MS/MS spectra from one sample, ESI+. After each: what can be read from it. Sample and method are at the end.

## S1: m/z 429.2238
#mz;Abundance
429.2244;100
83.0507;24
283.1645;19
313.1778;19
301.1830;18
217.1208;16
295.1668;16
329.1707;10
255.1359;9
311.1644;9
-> Precursor loses C6H10O4 to 283.1645. Fragments with one fitting formula: 83.0507 C5H7O+. No formula scored well. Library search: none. RT 2.7 min.

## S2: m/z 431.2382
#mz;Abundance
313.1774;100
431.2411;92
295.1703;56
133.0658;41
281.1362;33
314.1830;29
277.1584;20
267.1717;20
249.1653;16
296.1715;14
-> No formula scored well. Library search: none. RT 2.8 min.

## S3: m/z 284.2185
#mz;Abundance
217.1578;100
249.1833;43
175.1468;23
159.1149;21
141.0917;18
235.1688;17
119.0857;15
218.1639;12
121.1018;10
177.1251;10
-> Ion formula probably C16H30NO3+. RT 2.8 min.
Assigned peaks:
  249.1833 C16H25O2+ (H2O + NH3 lost)
  235.1688 C15H23O2+ (CH7NO lost)
  217.1578 C15H21O+ (CH9NO2 lost)
  175.1468 C13H19+
  141.0917 C8H13O2+
  121.1018 C9H13+
  119.0857 C9H11+

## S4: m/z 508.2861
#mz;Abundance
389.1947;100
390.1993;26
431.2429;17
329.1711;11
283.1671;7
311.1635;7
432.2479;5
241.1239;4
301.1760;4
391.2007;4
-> Ion formula probably C27H42NO8+. RT 2.8 min.
Assigned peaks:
  431.2429 C25H35O6+ (C2H7NO2 lost)
  389.1947 C22H29O6+
  329.1711 C20H25O4+
  301.1760 C19H25O3+
  283.1671 C19H23O2+
  241.1239 C16H17O2+

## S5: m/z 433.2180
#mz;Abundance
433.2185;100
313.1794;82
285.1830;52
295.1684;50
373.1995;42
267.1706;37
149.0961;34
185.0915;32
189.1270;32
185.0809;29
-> Likely formula C24H32O7 ([M+H]+, ion C24H33O7+). RT 2.9 min.
Assigned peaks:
  433.2185 C24H33O7+ (precursor)
  373.1995 C22H29O5+ (C2H4O2 lost)
  313.1794 C20H25O3+
  295.1684 C20H23O2+
  285.1830 C19H25O2+
  267.1706 C19H23O+
  189.1270 C13H17O+
  185.0809 C9H13O4+
  149.0961 C10H13O+

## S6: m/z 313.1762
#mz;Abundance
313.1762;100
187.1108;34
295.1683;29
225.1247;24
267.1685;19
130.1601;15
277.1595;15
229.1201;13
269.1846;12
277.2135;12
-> Ion formula probably C20H25O3+. This scan alone may not settle the call. RT 3.0 min.

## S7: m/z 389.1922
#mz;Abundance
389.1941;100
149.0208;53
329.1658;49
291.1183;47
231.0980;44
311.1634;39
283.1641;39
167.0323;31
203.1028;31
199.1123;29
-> Ion formula probably C22H29O6+. This scan alone may not settle the call. Some main peaks are unassigned, so the spectrum may be mixed. RT 3.0 min.

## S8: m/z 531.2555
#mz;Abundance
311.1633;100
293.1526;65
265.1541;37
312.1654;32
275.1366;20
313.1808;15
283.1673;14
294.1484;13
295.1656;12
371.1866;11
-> Ion formula probably C29H39O9+. This ion alone may not settle the call. RT 3.1 min.
Assigned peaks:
  371.1866 C22H27O5+
  313.1808 C20H25O3+
  311.1633 C20H23O3+
  295.1656 C20H23O2+
  293.1526 C20H21O2+
  283.1673 C19H23O2+

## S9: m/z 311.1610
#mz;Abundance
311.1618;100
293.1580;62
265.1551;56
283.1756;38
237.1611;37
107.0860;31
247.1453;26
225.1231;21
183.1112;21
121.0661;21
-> Ion formula probably C20H23O3+. This scan alone may not settle the call. RT 3.1 min.

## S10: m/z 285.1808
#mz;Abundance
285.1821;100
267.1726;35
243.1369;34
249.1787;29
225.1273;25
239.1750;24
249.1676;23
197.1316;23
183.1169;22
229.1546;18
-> Precursor loses CH2O2 to 239.1750. No formula scored well. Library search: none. RT 3.1 min.

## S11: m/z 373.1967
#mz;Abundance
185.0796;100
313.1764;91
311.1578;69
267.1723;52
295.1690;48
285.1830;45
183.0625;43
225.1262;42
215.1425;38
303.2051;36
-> Precursor loses C2H4O2 to 313.1764. No formula scored well. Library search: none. RT 3.2 min.

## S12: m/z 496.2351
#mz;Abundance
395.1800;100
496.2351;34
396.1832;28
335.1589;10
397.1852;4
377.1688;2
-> Tentative formulas, best first: C21H38NO12+ (score 0.13, explains 100%). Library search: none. RT 3.4 min.

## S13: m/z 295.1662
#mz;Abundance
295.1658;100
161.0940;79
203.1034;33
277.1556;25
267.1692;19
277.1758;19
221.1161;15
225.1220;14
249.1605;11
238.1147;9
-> Ion formula probably C20H23O2+. May be an in-source fragment. RT 3.4 min.

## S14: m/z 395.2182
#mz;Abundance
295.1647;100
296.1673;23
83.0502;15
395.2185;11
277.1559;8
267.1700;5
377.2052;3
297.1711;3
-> Tentative formulas, best first: C20H31N2O6+ (score 0.58, explains 97%). The first would be C20H30N2O6 as [M+H]+. Assuming C20H31N2O6+: fragments: 295.1647 C15H23N2O4+, 277.1559 C15H21N2O3+, 267.1700 C14H23N2O3+, 83.0502 C5H7O+. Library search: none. RT 3.5 min.

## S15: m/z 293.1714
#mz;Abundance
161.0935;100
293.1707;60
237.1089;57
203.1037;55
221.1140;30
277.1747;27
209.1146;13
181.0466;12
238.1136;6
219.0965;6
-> Precursor loses C4H8 to 237.1089. Tentative formulas, best first: C12H25N2O6+ (score 0.87, explains 88%). The first would be C12H24N2O6 as [M+H]+. Assuming C12H25N2O6+: fragment formulas: 237.1089 C8H17N2O6+, 221.1140 C8H17N2O5+, 219.0965 C8H15N2O5+, 203.1037 C8H15N2O4+, 181.0466 C4H9N2O6+, 161.0935 C6H13N2O3+. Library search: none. RT 3.5 min.

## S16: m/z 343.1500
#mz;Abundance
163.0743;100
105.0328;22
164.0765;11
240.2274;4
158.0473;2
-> [M+H]+ of C20H22O5; best candidate, uncertain: Di(propylene glycol) dibenzoate, CC(COCC(C)OC(=O)c1ccccc1)OC(=O)c1ccccc1. Class: Benzene and substituted derivatives. RT 3.6 min.
Ranked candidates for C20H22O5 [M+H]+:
  Di(propylene glycol) dibenzoate, CC(COCC(C)OC(=O)c1ccccc1)OC(=O)c1ccccc1 (0.61)
  2-(2-benzoyloxypropoxy)propyl benzoate, CC(COC(=O)c1ccccc1)OCC(C)OC(=O)c1ccccc1 (0.11)
  3-(3-benzoyloxypropoxy)propyl benzoate, O=C(OCCCOCCCOC(=O)c1ccccc1)c1ccccc1 (0.10)
  2-(1-benzoyloxypropan-2-yloxy)propyl benzoate, CC(COC(=O)c1ccccc1)OC(C)COC(=O)c1ccccc1 (0.09)
  none of these (0.09)
Assigned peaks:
  163.0743 C10H11O2+
  105.0328 C7H5O+

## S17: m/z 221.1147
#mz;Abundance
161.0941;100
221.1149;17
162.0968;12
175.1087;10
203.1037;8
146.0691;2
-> Ion formula probably C13H17O3+. This ion alone may not settle the call. RT 3.6 min.
Assigned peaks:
  221.1149 C13H17O3+ (precursor)
  161.0941 C11H13O+ (C2H4O2 lost)

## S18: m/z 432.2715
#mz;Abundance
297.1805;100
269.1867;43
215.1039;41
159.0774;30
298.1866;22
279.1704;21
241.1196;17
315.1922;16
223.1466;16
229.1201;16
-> Likely formula C25H34O5 ([M+NH4]+, ion C25H38NO5+). Some main peaks are unassigned, so the spectrum may be mixed. RT 3.7 min.

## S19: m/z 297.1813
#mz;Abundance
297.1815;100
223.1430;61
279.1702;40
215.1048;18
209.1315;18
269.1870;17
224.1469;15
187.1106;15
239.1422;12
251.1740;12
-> Ion formula probably C20H25O2+. This scan alone may not settle the call. RT 3.7 min.

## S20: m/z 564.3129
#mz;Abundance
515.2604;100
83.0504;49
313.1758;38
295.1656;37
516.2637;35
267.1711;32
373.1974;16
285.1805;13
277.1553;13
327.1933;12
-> Ion formula probably C30H46NO9+. Class: Prenol lipids. RT 3.7 min.
Assigned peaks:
  515.2604 C29H39O8+ (CH7NO lost)
  373.1974 C22H29O5+
  327.1933 C21H27O3+
  313.1758 C20H25O3+
  295.1656 C20H23O2+
  277.1553 C20H21O+
  267.1711 C19H23O+
  83.0504 C5H7O+

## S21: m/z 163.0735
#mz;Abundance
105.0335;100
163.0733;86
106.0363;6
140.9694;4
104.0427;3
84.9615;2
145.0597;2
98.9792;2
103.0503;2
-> The ion is C10H11O2+. This scan alone may not settle the call. RT 3.8 min.
Ranked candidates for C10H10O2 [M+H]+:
  Benzoylacetone, CC(=O)CC(=O)c1ccccc1 (0.39)
  Allyl benzoate, C=CCOC(=O)c1ccccc1 (0.08)
  none of these (0.53)
Assigned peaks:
  163.0733 C10H11O2+ (precursor)
  105.0335 C7H5O+ (C3H6O lost)

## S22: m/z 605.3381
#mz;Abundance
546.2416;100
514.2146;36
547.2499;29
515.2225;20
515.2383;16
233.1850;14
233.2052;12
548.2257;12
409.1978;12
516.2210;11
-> Ion formula probably C32H49N2O9+. This ion alone may not settle the call. Some main peaks are unassigned, so the spectrum may be mixed. RT 3.8 min.

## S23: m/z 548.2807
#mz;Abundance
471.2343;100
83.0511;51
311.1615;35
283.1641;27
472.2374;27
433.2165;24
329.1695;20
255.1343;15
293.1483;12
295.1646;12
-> The ion is C29H42NO9+. This scan alone may not settle the call. RT 3.9 min.
Assigned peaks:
  471.2343 C27H35O7+ (C2H7NO2 lost)
  433.2165 C24H33O7+
  311.1615 C20H23O3+

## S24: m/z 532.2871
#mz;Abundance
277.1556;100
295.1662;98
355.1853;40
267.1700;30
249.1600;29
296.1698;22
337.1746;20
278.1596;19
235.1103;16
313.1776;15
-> Ion formula probably C29H42NO8+. This scan alone may not settle the call. RT 3.9 min.
Assigned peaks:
  313.1776 C20H25O3+
  295.1662 C20H23O2+
  277.1556 C20H21O+
  235.1103 C17H15O+

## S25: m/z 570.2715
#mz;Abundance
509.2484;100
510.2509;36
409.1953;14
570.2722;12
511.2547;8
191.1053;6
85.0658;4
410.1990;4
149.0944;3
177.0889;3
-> Ion formula probably C31H40NO9+. This scan alone may not settle the call. RT 3.9 min.
Assigned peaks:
  570.2722 C31H40NO9+ (precursor)
  509.2484 C30H37O7+ (CH3NO2 lost)
  409.1953 C25H29O5+
  191.1053 C12H15O2+
  85.0658 C5H9O+

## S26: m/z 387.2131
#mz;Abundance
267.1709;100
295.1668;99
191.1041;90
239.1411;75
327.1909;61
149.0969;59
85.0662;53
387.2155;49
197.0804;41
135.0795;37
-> Ion formula probably C21H32NaO5+. This ion alone may not settle the call. RT 3.9 min.
Assigned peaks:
  387.2155 C21H32NaO5+ (precursor)
  327.1909 C19H28NaO3+ (C2H4O2 lost)
  239.1411 C15H20NaO+
  149.0969 C10H13O+
  85.0662 C5H9O+

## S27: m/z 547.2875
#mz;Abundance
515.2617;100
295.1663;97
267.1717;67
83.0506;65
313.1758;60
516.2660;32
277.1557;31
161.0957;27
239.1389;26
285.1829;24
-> Ion formula probably C30H43O9+. This scan alone may not settle the call. RT 3.9 min.
Assigned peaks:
  515.2617 C29H39O8+ (CH4O lost)
  313.1758 C20H25O3+
  295.1663 C20H23O2+
  285.1829 C19H25O2+
  277.1557 C20H21O+
  267.1717 C19H23O+
  161.0957 C11H13O+
  83.0506 C5H7O+

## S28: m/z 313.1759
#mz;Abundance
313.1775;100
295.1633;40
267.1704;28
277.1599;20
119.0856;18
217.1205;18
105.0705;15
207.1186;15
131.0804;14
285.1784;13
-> Ion formula probably C20H25O3+. This scan alone may not settle the call. RT 4.0 min.

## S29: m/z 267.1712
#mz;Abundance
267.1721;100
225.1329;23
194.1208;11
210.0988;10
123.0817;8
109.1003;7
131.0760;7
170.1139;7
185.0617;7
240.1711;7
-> Ion formula probably C19H23O+. This scan alone may not settle the call. RT 4.0 min.

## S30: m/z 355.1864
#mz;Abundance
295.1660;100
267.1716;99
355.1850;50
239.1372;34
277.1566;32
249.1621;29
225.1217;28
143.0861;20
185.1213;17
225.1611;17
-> Ion formula probably C22H27O4+. May be an in-source fragment. RT 4.1 min.
Assigned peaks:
  295.1660 C20H23O2+ (C2H4O2 lost)
  277.1566 C20H21O+ (C2H6O3 lost)
  267.1716 C19H23O+ (C3H4O3 lost)
  249.1621 C19H21+
  225.1611 C17H21+
  143.0861 C11H11+

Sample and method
Source given for the study: eudicotyledons
Instrument: Maxis II q-TOF
Preparation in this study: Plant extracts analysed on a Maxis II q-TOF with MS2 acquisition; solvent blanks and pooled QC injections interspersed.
Material: stem
Data set: Various plant parts
